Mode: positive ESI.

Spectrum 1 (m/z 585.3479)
89.058 = 0.11
125.094 = 0.03
133.084 = 0.11
155.105 = 0.02
177.110 = 0.12
185.116 = 0.02
188.103 = 0.08
189.105 = 0.02
194.115 = 0.02
197.120 = 0.04
207.051 = 0.02
210.110 = 0.02
215.126 = 1.00 C11H19O4+
216.128 = 0.07
221.118 = 0.02
232.135 = 0.03
243.151 = 0.02
254.148 = 0.02
259.151 = 0.12
265.148 = 0.02
277.159 = 0.02
285.165 = 0.02
303.181 = 0.07 C15H27O6+
347.200 = 0.06
348.209 = 0.02
351.221 = 0.02
391.229 = 0.04
419.231 = 0.03
435.259 = 0.04 C21H39O9+
459.111 = 0.02
479.287 = 0.02
503.311 = 0.02
523.309 = 0.05 C25H47O11+
567.337 = 0.28 C27H51O12+
568.344 = 0.06
577.686 = 0.03
Call: Likely formula C27H52O13 ([M+H]+, ion C27H53O13+). A better scan would help confirm this. It comes off at 4.0 min.
Ranked candidates for C27H52O13 [M+H]+: O=C(O)CCCCCCCC(=O)OCCOCCOCCOCCOCCOCCOCCOCCOCCO (in silico) (0.07) | C#CCOCCOCCOCCOCCOCCOCCOCCOCCOCCOCCOCCOCCO (0.05) | none of these (0.88)

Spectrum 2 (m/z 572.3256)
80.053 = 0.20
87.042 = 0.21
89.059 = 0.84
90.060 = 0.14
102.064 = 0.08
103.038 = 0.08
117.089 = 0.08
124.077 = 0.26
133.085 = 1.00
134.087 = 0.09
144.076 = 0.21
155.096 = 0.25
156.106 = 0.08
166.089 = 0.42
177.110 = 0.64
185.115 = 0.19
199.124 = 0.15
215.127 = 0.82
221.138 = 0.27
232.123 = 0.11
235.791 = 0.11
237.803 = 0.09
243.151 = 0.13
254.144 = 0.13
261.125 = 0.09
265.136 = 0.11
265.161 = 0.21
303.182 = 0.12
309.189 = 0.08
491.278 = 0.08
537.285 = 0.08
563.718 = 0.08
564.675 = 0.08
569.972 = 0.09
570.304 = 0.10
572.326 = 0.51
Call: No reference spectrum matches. Formula: undetermined. Low-mass fragments fit 144.076 C5H10N3O2+, 89.059 C4H9O2+. Commonly read as 89.059 (polyethylene glycol unit), though other structures fit. It comes off at 4.0 min.

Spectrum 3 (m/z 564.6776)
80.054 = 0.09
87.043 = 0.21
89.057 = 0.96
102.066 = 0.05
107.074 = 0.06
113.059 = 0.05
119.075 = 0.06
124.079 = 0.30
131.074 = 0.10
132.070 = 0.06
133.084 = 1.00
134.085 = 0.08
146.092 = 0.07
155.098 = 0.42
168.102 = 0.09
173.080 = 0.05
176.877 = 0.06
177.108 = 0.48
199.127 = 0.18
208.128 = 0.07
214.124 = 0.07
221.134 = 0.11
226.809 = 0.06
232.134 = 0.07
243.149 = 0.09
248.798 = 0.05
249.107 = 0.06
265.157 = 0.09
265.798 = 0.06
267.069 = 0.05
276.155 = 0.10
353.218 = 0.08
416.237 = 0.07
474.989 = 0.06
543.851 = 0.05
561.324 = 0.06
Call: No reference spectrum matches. Formula: undetermined. Low-mass fragments fit 146.092 C5H12N3O2+, 87.043 C4H7O2+. It comes off at 4.1 min.

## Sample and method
Organism: Homo sapiens
Mass spectrometer: maXis impact HD
Sample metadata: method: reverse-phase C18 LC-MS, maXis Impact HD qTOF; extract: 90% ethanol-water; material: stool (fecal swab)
Dataset: American Gut Phase 1 - Metabolomics
Keywords: human, stool, fecal, metabolome
MassIVE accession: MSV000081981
